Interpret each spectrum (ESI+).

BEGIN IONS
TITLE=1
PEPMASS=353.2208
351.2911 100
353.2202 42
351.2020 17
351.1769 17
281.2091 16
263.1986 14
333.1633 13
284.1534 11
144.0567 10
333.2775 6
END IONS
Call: Best ion formula, uncertain: C20H30N2NaO2+. This scan alone may not settle the call. tR 4.2 min.

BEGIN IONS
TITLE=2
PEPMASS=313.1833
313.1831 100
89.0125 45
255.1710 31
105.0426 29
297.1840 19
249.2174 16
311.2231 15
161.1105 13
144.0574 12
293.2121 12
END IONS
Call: Unassigned. tR 3.4 min.

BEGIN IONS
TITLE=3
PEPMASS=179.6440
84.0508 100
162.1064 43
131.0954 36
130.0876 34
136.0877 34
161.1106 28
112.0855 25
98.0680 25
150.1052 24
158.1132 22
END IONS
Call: No confident match or formula. tR 3.0 min.

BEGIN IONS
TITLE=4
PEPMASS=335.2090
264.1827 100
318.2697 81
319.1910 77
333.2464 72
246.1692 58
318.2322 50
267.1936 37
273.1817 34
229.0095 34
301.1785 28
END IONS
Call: Unknown. tR 3.9 min.

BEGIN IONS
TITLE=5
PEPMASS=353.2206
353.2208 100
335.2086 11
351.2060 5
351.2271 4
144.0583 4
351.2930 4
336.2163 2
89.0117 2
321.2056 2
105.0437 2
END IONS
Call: Best ion formula, uncertain: C20H30N2NaO2+. This scan alone may not settle the call. tR 4.1 min.

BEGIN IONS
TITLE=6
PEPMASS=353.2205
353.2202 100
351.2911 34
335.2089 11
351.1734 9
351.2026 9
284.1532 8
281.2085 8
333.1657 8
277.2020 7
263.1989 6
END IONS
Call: Best ion formula, uncertain: C20H30N2NaO2+. This scan alone may not settle the call. tR 4.1 min.

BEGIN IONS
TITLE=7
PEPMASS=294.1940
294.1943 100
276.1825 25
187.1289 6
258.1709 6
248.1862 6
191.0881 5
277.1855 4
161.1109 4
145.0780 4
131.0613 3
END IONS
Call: Mass differences fit H2O to 276.1825. tR 3.0 min.

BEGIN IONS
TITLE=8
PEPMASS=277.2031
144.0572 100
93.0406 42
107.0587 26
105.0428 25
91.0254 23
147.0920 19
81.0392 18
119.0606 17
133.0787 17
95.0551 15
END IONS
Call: Low-mass fragments fit 147.0920 C9H11N2+, 119.0606 C7H7N2+. tR 4.0 min.

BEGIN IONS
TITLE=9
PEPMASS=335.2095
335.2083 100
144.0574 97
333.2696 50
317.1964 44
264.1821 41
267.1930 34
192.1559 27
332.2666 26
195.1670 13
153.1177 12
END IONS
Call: Unassigned. tR 4.1 min.

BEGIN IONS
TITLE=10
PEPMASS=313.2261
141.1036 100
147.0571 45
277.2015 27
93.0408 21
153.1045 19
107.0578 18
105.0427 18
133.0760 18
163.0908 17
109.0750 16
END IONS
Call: Low-mass fragments fit 133.0760 C8H9N2+. tR 4.1 min.

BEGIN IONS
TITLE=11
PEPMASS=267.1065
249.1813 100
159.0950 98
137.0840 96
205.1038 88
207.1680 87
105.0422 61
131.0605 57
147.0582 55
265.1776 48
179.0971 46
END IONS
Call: No annotation. tR 3.2 min.

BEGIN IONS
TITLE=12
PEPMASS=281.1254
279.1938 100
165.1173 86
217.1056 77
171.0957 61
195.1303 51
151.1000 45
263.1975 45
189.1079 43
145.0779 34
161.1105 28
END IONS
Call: No annotation. tR 3.4 min.

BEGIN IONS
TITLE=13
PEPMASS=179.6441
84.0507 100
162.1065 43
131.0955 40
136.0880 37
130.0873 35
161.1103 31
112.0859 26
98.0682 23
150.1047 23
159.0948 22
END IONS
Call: No confident match or formula. tR 3.1 min.

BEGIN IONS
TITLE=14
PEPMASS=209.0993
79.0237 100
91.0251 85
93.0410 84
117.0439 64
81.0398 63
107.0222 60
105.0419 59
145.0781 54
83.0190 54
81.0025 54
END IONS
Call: Unknown. tR 3.2 min.

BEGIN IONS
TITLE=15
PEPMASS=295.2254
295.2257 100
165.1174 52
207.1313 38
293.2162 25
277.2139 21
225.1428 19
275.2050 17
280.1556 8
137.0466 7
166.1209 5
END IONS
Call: Mass differences fit H2O to 277.2139. tR 3.6 min.

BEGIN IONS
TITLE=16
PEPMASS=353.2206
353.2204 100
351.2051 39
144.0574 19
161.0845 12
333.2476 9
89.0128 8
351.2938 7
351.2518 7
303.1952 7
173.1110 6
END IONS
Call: Best ion formula, uncertain: C20H30N2NaO2+. This scan alone may not settle the call. tR 4.0 min.

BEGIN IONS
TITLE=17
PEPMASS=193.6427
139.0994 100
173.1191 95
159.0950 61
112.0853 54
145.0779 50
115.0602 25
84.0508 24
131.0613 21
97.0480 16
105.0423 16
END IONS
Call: No annotation. tR 2.9 min.

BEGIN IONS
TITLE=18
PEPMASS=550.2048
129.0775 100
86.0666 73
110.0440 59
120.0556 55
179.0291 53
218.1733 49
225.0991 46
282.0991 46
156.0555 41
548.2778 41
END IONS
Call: Low-mass fragments fit 156.0555 C9H6N3+. tR 2.9 min.

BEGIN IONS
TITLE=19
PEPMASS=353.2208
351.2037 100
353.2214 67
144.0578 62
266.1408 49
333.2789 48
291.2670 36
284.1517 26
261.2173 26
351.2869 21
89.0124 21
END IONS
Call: Best ion formula, uncertain: C20H30N2NaO2+. This scan alone may not settle the call. tR 3.9 min.

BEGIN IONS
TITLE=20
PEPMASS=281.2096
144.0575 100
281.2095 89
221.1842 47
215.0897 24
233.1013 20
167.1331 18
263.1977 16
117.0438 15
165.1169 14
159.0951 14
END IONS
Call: Mass differences fit H2O to 263.1977. tR 3.5 min.

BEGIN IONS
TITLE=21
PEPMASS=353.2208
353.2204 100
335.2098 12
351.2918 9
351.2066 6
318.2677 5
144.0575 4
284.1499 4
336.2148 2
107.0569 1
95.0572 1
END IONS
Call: Best ion formula, uncertain: C20H30N2NaO2+. This scan alone may not settle the call. tR 4.1 min.

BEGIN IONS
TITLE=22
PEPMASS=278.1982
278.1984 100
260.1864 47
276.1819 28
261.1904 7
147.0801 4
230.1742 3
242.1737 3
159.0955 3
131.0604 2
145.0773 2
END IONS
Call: Tentative formulas, best first: C13H28NO5+ (49% of fragment height). Mass differences fit H2O to 260.1864. tR 3.1 min.

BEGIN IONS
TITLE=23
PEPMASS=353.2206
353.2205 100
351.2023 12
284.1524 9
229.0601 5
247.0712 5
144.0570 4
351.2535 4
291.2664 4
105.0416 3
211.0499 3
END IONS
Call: Best ion formula, uncertain: C20H30N2NaO2+. This scan alone may not settle the call. tR 3.9 min.

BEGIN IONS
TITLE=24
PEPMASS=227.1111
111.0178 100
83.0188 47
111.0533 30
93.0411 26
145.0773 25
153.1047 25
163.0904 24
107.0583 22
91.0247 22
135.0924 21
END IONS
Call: Unassigned. tR 3.3 min.

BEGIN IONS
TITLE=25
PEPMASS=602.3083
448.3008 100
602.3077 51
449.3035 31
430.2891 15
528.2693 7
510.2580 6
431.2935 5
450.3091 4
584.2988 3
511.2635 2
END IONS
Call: Tentative formulas, best first: C31H44N3O9+ (93% of fragment height). tR 3.6 min.

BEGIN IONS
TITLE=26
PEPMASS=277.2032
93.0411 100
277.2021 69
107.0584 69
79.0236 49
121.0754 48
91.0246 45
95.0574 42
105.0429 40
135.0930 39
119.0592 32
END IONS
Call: Low-mass fragments fit 121.0754 C7H9N2+. tR 4.1 min.

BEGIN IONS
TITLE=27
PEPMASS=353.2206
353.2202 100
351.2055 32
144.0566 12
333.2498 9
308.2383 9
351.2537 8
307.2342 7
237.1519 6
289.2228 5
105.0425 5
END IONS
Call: Best ion formula, uncertain: C20H30N2NaO2+. tR 4.0 min.

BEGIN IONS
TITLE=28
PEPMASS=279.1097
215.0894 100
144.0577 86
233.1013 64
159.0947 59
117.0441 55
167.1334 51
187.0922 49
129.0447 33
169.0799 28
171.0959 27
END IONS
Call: Best ion formula, uncertain: C12H15N4O4+. This scan alone may not settle the call. tR 3.5 min.

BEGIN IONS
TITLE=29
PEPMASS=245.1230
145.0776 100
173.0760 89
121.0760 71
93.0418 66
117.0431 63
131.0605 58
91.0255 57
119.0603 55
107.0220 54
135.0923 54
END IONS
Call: No annotation. tR 3.2 min.

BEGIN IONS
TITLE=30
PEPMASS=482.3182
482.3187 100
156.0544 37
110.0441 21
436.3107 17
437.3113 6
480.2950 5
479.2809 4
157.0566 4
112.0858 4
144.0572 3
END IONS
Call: Mass differences fit CH2O2 to 436.3107. tR 3.5 min.

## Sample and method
Sample origin: Cortinarius albogfragrans
MS platform: impact HD
Sample: extract: methanol; material: mushroom fruiting body tissue; setting: wild collected, mushroom festival, rural
Dataset: Mount Pisgah Mushrooms 2019 Samples
